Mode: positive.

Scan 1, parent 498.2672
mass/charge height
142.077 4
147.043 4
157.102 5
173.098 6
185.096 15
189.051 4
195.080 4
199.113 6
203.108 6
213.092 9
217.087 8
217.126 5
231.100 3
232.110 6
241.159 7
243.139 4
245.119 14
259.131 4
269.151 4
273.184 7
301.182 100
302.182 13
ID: Best ion formula, uncertain: C25H40NO9+. tR 2.8 min.
Peak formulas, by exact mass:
147.043: C9H7O2+
157.102: C12H13+
173.098: C12H13O+
185.096: C13H13O+
199.113: C14H15O+
203.108: C13H15O2+
213.092: C14H13O2+
217.087: C13H13O3+
232.110: C17H14N+
241.159: C17H21O+
245.119: C15H17O3+
273.184: C18H25O2+
301.182: C19H25O3+

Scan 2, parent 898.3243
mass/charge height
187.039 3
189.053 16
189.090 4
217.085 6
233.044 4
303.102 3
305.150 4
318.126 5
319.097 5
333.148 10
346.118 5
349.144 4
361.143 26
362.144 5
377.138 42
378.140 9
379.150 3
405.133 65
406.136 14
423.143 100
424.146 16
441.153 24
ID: Best ion formula, uncertain: C48H52NO16+. tR 3.4 min.
Peak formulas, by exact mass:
189.053: C11H9O3+
217.085: C13H13O3+
233.044: C12H9O5+
318.126: C24H16N+
319.097: C20H15O4+
333.148: C22H21O3+
361.143: C23H21O4+
377.138: C23H21O5+
405.133: C24H21O6+
423.143: C24H23O7+

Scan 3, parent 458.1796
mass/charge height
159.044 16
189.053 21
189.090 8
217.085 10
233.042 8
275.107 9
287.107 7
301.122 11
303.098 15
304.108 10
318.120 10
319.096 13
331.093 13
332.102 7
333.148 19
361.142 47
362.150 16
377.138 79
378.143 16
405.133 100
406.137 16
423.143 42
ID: [M+NH4]+ of C24H24O8, probably auranticin A, CC=C(C)c1cc(OC)c(C)c2c1Oc1c(CO)c(O)cc(C(C)=CC(=O)O)c1C(=O)O2. Likely class: Depsides and depsidones. tR 3.4 min.
Peak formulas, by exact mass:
159.044: C10H7O2+
189.053: C11H9O3+
189.090: C12H13O2+
217.085: C13H13O3+
275.107: C19H15O2+
301.122: C21H17O2+
318.120: C13H20NO8+
331.093: C21H15O4+
333.148: C22H21O3+
361.142: C23H21O4+ (loss of CH7NO4)
377.138: C23H21O5+ (loss of CH7NO3)
405.133: C24H21O6+ (loss of 2 H2O + NH3)
423.143: C24H23O7+ (loss of H2O + NH3)
Chance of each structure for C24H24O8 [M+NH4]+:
auranticin A, CC=C(C)c1cc(OC)c(C)c2c1Oc1c(CO)c(O)cc(C(C)=CC(=O)O)c1C(=O)O2, p=80%
not listed, p=20%

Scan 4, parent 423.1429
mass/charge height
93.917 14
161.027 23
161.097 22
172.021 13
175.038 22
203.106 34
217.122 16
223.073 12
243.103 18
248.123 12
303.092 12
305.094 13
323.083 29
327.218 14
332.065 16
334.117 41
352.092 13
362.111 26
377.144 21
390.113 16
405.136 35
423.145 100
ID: Ion formula C24H23O7+; adduct and structure open. tR 3.4 min.
Peak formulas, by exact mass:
161.097: C11H13O+
175.038: C10H7O3+
203.106: C13H15O2+
217.122: C14H17O2+
223.073: C15H11O2+
243.103: C15H15O3+
305.094: C23H13O+
405.136: C24H21O6+ (loss of H2O)
423.145: C24H23O7+ (precursor)
Chance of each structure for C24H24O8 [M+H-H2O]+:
auranticin A, CC=C(C)c1cc(OC)c(C)c2c1Oc1c(CO)c(O)cc(C(C)=CC(=O)O)c1C(=O)O2, p=30%
not listed, p=70%

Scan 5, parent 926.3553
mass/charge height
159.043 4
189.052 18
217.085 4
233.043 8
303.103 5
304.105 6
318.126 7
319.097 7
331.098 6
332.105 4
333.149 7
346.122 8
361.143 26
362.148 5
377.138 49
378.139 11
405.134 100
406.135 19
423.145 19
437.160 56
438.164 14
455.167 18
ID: Tentatively CC=C(C)c1cc(OC)c(C)c2c1Oc1c(COC)c(O)cc(C(C)=CC(=O)O)c1C(=O)O2 (C25H26O8, [2M+NH4]+). This ion alone may not settle the call. tR 3.7 min.
Peak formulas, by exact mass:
159.043: C10H7O2+
217.085: C13H13O3+
233.043: C12H9O5+
303.103: C20H15O3+
304.105: C12H18NO8+
318.126: C24H16N+
319.097: C20H15O4+
331.098: C21H15O4+
333.149: C22H21O3+
346.122: C25H16NO+
361.143: C23H21O4+
377.138: C23H21O5+
405.134: C24H21O6+
437.160: C25H25O7+

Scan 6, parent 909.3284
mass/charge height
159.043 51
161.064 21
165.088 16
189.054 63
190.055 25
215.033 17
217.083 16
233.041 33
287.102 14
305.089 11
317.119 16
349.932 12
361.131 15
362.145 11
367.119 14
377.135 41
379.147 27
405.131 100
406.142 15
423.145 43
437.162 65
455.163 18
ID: Best ion formula, uncertain: C50H53O16+. This ion alone may not settle the call. tR 3.7 min.
Peak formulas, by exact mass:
159.043: C10H7O2+
189.054: C11H9O3+
215.033: C12H7O4+
305.089: C12H17O9+
317.119: C21H17O3+
367.119: C21H19O6+
423.145: C24H23O7+

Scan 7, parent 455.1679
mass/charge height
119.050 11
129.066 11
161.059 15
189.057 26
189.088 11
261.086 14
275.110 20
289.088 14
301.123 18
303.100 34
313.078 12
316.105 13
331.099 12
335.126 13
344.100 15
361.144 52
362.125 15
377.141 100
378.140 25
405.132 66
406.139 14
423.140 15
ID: Best ion formula, uncertain: C25H27O8+. This ion alone may not settle the call. tR 3.7 min.
Peak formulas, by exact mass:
119.050: C8H7O+
161.059: C10H9O2+
189.057: C11H9O3+
275.110: C12H19O7+
289.088: C19H13O3+
301.123: C21H17O2+
303.100: C20H15O3+
335.126: C21H19O4+
361.144: C23H21O4+ (loss of C2H6O4)
377.141: C23H21O5+ (loss of C2H6O3)
405.132: C24H21O6+ (loss of CH6O2)
423.140: C24H23O7+ (loss of CH4O)

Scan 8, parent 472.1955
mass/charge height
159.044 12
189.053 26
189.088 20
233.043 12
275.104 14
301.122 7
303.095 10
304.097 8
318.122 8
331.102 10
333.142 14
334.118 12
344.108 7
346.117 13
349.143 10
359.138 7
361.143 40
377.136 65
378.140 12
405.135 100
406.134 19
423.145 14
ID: Tentatively CC=C(C)c1cc(OC)c(C)c2c1Oc1c(COC)c(O)cc(C(C)=CC(=O)O)c1C(=O)O2 (C25H26O8, [M+NH4]+). tR 3.7 min.
Peak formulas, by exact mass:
159.044: C10H7O2+
189.053: C11H9O3+
233.043: C12H9O5+
275.104: C19H15O2+
318.122: C13H20NO8+
349.143: C22H21O4+
361.143: C23H21O4+
377.136: C23H21O5+ (loss of C2H9NO3)
405.135: C24H21O6+ (loss of CH9NO2)
423.145: C24H23O7+ (loss of CH7NO)
Chance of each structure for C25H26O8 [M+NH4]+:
CC=C(C)c1cc(OC)c(C)c2c1Oc1c(COC)c(O)cc(C(C)=CC(=O)O)c1C(=O)O2, p=67%
not listed, p=33%

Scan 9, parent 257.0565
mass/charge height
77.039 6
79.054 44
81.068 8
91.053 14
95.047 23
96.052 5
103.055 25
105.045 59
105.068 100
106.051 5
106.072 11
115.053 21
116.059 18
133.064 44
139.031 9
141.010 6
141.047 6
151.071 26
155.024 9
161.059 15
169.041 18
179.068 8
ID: Best ion formula, uncertain: C12H14ClO4+. tR 4.0 min.
Peak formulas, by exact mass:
77.039: C6H5+
79.054: C6H7+
81.068: C6H9+
91.053: C7H7+
103.055: C8H7+
105.045: C5H10Cl+
115.053: C9H7+
133.064: C9H9O+
139.031: C8H8Cl+
141.010: C7H6ClO+
141.047: C8H10Cl+
161.059: C10H9O2+ (loss of C2H5ClO2)
169.041: C9H10ClO+ (loss of C3H4O3)

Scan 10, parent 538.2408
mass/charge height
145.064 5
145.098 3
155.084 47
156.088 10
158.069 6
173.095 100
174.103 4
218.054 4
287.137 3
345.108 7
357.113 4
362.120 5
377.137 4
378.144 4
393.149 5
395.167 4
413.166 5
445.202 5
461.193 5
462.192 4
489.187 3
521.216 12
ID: Best ion formula, uncertain: C30H36NO8+. tR 4.1 min.
Peak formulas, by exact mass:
145.064: C10H9O+
155.084: C12H11+
173.095: C12H13O+
362.120: C18H20NO7+
377.137: C23H21O5+
393.149: C27H21O3+
445.202: C28H29O5+ (loss of C2H7NO3)
461.193: C28H29O6+ (loss of C2H7NO2)
521.216: C30H33O8+ (loss of NH3)

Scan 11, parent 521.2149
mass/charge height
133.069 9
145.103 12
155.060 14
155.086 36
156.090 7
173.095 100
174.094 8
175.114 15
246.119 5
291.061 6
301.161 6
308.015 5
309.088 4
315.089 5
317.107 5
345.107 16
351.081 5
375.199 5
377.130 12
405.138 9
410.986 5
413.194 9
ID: Best ion formula, uncertain: C30H33O8+. This ion alone may not settle the call. tR 4.1 min.
Peak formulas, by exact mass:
145.103: C11H13+
155.086: C12H11+
173.095: C12H13O+
301.161: C22H21O+
315.089: C17H15O6+
405.138: C24H21O6+
413.194: C24H29O6+

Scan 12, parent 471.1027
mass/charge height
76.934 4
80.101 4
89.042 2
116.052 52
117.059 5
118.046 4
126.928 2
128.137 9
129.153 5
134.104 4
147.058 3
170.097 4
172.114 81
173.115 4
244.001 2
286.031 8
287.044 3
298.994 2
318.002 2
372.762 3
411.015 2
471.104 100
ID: Reads as aluminium adduct ion (AlC17H25O12Na+). tR 6.1 min.

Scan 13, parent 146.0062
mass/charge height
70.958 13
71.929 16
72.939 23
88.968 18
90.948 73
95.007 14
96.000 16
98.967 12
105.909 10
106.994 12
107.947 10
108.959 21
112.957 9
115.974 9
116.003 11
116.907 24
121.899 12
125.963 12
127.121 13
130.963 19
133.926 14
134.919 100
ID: Reads as inorganic or metal-containing ion. A better scan would help confirm this. tR 7.9 min.

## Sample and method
MS platform: Maxis II HD Bruker q-TOF
Run type: standard
Material: (E)-4-hydroxy-4-[4-hydroxy-2-[(E)-6-hydroxyhept-1-enyl]cyclopentyl]but-2-enoic acid
Project: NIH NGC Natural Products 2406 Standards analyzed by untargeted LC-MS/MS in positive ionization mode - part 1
